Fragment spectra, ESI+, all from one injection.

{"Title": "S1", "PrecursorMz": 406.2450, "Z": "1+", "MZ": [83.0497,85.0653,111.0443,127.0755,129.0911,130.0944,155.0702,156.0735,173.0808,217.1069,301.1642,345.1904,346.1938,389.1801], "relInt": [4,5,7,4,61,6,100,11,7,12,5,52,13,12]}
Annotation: Tentative formulas, best first: C19H36NO8+, score 0.27. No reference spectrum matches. Eluted at 5.7 min.

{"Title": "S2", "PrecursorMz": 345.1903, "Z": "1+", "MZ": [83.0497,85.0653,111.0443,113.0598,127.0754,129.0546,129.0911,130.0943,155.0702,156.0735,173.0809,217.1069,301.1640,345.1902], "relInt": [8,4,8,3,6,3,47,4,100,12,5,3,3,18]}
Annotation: Tentative formulas, best first: C17H29O7+, score 0.77. Assuming C17H29O7+: fragments: 173.0809 C8H13O4+, 129.0911 C7H13O2+, 127.0754 C7H11O2+, 111.0443 C6H7O2+, 83.0497 C5H7O+. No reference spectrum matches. Eluted at 5.7 min.

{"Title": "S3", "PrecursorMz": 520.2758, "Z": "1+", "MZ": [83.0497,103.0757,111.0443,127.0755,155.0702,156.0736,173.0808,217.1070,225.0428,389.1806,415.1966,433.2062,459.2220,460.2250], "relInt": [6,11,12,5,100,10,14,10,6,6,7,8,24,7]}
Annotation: Likely formula C24H38O11 ([M+NH4]+, ion C24H42NO11+). (p = 0.86). Eluted at 5.7 min.
Peaks:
83.0497 C5H7O+
103.0757 C5H11O2+
111.0443 C6H7O2+
127.0755 C7H11O2+
173.0808 C8H13O4+
217.1070 C10H17O5+
389.1806 C18H29O9+
415.1966 C20H31O9+
433.2062 C20H33O10+ (loss of C4H9NO)
459.2220 C22H35O10+ (loss of C2H7NO)

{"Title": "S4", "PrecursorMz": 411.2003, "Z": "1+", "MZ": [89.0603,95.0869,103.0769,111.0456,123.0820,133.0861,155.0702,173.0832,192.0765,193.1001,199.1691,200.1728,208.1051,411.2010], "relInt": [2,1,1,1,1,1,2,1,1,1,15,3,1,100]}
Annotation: Fragments with one fitting formula: 123.0820 C8H11O+, 111.0456 C6H7O2+, 103.0769 C5H11O2+, 95.0869 C7H11+, 89.0603 C4H9O2+. No formula scored well. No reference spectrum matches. Eluted at 5.7 min.

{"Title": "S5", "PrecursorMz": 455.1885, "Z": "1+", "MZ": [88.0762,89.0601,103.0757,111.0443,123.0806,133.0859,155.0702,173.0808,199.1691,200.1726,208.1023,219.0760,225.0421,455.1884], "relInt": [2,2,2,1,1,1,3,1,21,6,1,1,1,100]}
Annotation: Tentatively 1,4,7,14,17,20-hexaoxacyclohexacosane-8,13,21,26-tetrone, O=C1CCCCC(=O)OCCOCCOC(=O)CCCCC(=O)OCCOCCO1 (C20H32O10, [M+Na]+). Class: Carboxylic acids and derivatives. Another ion of the same compound would help confirm this. (p = 0.61). Eluted at 5.8 min.
Peaks:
89.0601 C4H9O2+
103.0757 C5H11O2+
111.0443 C6H7O2+
123.0806 C8H11O+
199.1691 C12H23O2+
455.1884 C20H32NaO10+ precursor

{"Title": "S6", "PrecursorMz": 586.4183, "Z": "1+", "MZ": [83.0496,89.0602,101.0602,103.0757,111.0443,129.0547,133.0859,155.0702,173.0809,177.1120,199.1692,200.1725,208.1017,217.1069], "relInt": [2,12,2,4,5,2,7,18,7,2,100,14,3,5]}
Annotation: Tentatively CCCCCCCCCC(=O)OCCOCCOCCOCCOCCOCCOCCOCCOCCO (C28H56O11, [M+NH4]+). Class: Fatty Acyls. (p = 0.69). Eluted at 5.8 min.
Peaks:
89.0602 C4H9O2+
111.0443 C6H7O2+
173.0809 C8H13O4+
199.1692 C12H23O2+
217.1069 C10H17O5+
Possible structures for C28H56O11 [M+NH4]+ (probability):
CCCCCCCCCC(=O)OCCOCCOCCOCCOCCOCCOCCOCCOCCO: 69%
none of these: 31%

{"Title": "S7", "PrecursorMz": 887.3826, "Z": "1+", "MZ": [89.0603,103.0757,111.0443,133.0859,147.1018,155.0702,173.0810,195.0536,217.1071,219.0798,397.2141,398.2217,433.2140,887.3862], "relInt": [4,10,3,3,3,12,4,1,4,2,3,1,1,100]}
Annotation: Likely formula C40H64O20 ([M+Na]+, ion C40H64NaO20+). Another ion of the same compound would help confirm this. (p = 0.81). Eluted at 5.8 min.
Peaks:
89.0603 C4H9O2+
103.0757 C5H11O2+
111.0443 C6H7O2+
147.1018 C7H15O3+
173.0810 C8H13O4+
217.1071 C10H17O5+
887.3862 C40H64NaO20+ precursor

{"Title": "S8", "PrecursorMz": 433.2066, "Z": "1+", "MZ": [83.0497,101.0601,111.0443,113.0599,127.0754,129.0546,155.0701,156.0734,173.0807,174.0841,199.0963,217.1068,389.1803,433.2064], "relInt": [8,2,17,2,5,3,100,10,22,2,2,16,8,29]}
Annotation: Tentatively 1,4,7,14,17,20-hexaoxacyclohexacosane-8,13,21,26-tetrone, O=C1CCCCC(=O)OCCOCCOC(=O)CCCCC(=O)OCCOCCO1 (C20H32O10, [M+H]+). Class: Carboxylic acids and derivatives. (p = 0.67). Eluted at 5.9 min.
Peaks:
83.0497 C5H7O+
111.0443 C6H7O2+
127.0754 C7H11O2+
173.0807 C8H13O4+
217.1068 C10H17O5+
389.1803 C18H29O9+ (loss of C2H4O)
433.2064 C20H33O10+ precursor
Possible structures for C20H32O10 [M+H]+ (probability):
1,4,7,14,17,20-hexaoxacyclohexacosane-8,13,21,26-tetrone, O=C1CCCCC(=O)OCCOCCOC(=O)CCCCC(=O)OCCOCCO1: 67%
none of these: 33%

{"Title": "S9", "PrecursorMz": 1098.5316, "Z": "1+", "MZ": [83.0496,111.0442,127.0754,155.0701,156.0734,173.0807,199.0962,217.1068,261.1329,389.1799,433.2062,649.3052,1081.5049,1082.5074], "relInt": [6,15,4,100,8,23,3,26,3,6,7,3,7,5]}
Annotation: Likely formula C50H80O25 ([M+NH4]+, ion C50H84NO25+). (p = 0.75). Eluted at 5.9 min.
Peaks:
83.0496 C5H7O+
111.0442 C6H7O2+
127.0754 C7H11O2+
173.0807 C8H13O4+
217.1068 C10H17O5+
389.1799 C18H29O9+
433.2062 C20H33O10+
1081.5049 C50H81O25+ (loss of NH3)
1082.5074 C49H80NO25+ (loss of CH4)

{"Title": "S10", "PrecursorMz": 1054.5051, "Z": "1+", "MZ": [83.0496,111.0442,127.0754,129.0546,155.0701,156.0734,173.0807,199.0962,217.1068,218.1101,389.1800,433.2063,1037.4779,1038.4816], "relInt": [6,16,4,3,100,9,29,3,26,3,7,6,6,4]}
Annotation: Tentative composition C48H80NO24+. (p = 0.69). Eluted at 5.9 min.
Peaks:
83.0496 C5H7O+
111.0442 C6H7O2+
127.0754 C7H11O2+
173.0807 C8H13O4+
217.1068 C10H17O5+
389.1800 C18H29O9+
433.2063 C20H33O10+
1037.4779 C48H77O24+ (loss of NH3)

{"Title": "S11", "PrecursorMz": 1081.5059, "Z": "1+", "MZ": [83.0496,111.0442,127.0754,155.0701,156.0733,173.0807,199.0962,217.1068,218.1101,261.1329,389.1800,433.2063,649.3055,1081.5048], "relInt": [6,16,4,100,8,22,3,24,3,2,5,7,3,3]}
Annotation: Tentative composition C50H81O25+. (p = 0.56). Eluted at 5.9 min.
Peaks:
83.0496 C5H7O+
111.0442 C6H7O2+
127.0754 C7H11O2+
173.0807 C8H13O4+
217.1068 C10H17O5+
389.1800 C18H29O9+
433.2063 C20H33O10+
1081.5048 C50H81O25+ precursor

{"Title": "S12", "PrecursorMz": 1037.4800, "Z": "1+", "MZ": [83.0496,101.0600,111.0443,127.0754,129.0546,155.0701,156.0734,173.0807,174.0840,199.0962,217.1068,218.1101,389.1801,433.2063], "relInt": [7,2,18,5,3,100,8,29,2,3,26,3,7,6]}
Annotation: Tentative composition C48H77O24+. (p = 0.85). Eluted at 5.9 min.
Peaks:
83.0496 C5H7O+
111.0443 C6H7O2+
127.0754 C7H11O2+
173.0807 C8H13O4+
217.1068 C10H17O5+
389.1801 C18H29O9+
433.2063 C20H33O10+

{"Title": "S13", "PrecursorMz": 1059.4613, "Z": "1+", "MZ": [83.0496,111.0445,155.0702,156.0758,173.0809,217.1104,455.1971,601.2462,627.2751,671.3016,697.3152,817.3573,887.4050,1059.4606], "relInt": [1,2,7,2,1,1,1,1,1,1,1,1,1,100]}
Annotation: Likely formula C48H76O24 ([M+Na]+, ion C48H76NaO24+). Another ion of the same compound would help confirm this. (p = 0.72). Eluted at 5.9 min.
Peaks:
83.0496 C5H7O+
111.0445 C6H7O2+
173.0809 C8H13O4+
697.3152 C27H53O20+
1059.4606 C48H76NaO24+ precursor

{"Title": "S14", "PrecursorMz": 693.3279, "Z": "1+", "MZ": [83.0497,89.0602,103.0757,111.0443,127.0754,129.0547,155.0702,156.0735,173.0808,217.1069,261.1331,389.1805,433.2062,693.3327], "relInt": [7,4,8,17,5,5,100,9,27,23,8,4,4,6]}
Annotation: Likely formula C32H52O16 ([M+H]+, ion C32H53O16+). (p = 0.77). Eluted at 5.9 min.
Peaks:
83.0497 C5H7O+
89.0602 C4H9O2+
103.0757 C5H11O2+
111.0443 C6H7O2+
127.0754 C7H11O2+
129.0547 C6H9O3+
173.0808 C8H13O4+
217.1069 C10H17O5+
261.1331 C12H21O6+
433.2062 C20H33O10+
693.3327 C32H53O16+ precursor

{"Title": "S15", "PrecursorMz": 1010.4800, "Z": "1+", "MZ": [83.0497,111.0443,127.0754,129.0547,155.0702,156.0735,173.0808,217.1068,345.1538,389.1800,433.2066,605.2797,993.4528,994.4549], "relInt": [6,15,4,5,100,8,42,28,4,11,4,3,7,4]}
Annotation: Tentative composition C46H76NO23+. (p = 0.58). Eluted at 5.9 min.
Peaks:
83.0497 C5H7O+
111.0443 C6H7O2+
129.0547 C6H9O3+
173.0808 C8H13O4+
217.1068 C10H17O5+
389.1800 C18H29O9+
993.4528 C46H73O23+ (loss of NH3)
994.4549 C45H72NO23+ (loss of CH4)

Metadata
Sample origin: Homo sapiens
Instrument: Q Exactive
Study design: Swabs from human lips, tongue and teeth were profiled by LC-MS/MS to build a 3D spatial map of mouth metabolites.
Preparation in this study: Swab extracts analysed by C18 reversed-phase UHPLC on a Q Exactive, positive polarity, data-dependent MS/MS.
Method: C18 RP-UHPLC, Q Exactive, positive mode
Material: mouth swab
Data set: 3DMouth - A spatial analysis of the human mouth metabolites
Tags: Human, Swab, Mouth, Teeth
MassIVE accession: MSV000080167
